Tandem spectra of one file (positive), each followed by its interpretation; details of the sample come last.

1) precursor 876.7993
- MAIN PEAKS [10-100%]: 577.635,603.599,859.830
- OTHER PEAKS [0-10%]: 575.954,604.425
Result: Ion formula probably C55H106NO6+. This scan alone may not settle the call. Retention 28.0 min.

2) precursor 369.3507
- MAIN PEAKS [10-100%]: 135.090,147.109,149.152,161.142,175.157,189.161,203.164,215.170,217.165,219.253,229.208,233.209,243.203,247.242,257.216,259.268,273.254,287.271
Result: Composition C27H45+; not identified further. This scan alone may not settle the call. Some main peaks are unassigned, so the spectrum may be mixed. Retention 28.4 min.

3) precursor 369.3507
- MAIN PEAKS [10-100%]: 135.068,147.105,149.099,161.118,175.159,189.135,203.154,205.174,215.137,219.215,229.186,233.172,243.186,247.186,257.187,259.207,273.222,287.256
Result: Composition C27H45+; not identified further. This scan alone may not settle the call. Some main peaks are unassigned, so the spectrum may be mixed. Retention 27.9 min.

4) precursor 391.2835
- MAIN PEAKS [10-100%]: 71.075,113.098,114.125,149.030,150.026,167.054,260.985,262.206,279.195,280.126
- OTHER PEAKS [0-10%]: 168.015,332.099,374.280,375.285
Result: Ion formula probably C24H39O4+. Some main peaks are unassigned, so the spectrum may be mixed. Retention 28.4 min.

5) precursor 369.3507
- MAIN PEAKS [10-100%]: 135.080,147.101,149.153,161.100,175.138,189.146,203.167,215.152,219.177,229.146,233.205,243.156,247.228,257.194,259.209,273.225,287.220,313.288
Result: Composition C27H45+; not identified further. This scan alone may not settle the call. Some main peaks are unassigned, so the spectrum may be mixed. Retention 28.1 min.

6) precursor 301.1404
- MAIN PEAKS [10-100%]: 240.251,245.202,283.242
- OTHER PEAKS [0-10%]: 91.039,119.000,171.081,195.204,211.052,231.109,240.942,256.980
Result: Ion formula probably C16H22NaO4+. This scan alone may not settle the call. Retention 27.8 min.

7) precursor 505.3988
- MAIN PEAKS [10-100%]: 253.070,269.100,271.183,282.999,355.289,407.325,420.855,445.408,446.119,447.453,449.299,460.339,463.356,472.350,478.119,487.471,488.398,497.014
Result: Ion formula probably C30H53N2O4+. This scan alone may not settle the call. Retention 28.3 min.

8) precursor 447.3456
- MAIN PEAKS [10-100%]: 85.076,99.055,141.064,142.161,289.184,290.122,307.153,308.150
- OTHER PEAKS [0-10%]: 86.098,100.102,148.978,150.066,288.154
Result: Composition C28H47O4+; not identified further. This scan alone may not settle the call. Some main peaks are unassigned, so the spectrum may be mixed. Retention 27.8 min.

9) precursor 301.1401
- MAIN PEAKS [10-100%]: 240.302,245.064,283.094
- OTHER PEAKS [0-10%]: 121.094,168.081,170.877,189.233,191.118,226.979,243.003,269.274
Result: Composition C16H22NaO4+; not identified further. Another ion of the same compound would help confirm this. Retention 28.0 min.

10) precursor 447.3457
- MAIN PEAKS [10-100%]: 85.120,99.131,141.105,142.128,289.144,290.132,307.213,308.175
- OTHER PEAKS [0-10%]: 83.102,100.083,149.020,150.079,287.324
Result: Ion formula probably C28H47O4+. This scan alone may not settle the call. Some main peaks are unassigned, so the spectrum may be mixed. Retention 28.3 min.

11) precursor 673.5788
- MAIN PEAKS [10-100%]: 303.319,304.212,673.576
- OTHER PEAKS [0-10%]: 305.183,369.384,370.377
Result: Composition C45H76NaO2+; not identified further. What was isolated is the M+2 isotope of that ion. Retention 28.4 min.

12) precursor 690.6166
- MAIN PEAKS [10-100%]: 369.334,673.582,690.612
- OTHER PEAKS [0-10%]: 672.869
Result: Ion formula probably C47H80NO2+. This scan alone may not settle the call. Some main peaks are unassigned, so the spectrum may be mixed. Retention 28.0 min.

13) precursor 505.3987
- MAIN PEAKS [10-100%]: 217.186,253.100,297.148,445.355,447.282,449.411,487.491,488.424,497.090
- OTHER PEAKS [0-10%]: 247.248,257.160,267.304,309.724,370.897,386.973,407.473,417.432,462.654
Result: Ion formula probably C30H53N2O4+. This scan alone may not settle the call. Some main peaks are unassigned, so the spectrum may be mixed. Retention 28.0 min.

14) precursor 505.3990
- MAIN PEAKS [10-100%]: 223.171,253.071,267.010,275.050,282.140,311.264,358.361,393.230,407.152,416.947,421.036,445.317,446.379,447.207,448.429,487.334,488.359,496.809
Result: Ion formula probably C30H53N2O4+. This scan alone may not settle the call. Retention 27.9 min.

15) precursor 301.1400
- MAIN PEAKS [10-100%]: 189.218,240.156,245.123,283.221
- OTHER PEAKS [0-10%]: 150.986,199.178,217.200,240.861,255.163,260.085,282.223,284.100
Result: Composition C16H22NaO4+; not identified further. Another ion of the same compound would help confirm this. Retention 28.2 min.

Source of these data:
Instrument: LTQ Velos ETD
Method: lipidomics LC-MS/MS positive mode
Run type: pooled QC
Title: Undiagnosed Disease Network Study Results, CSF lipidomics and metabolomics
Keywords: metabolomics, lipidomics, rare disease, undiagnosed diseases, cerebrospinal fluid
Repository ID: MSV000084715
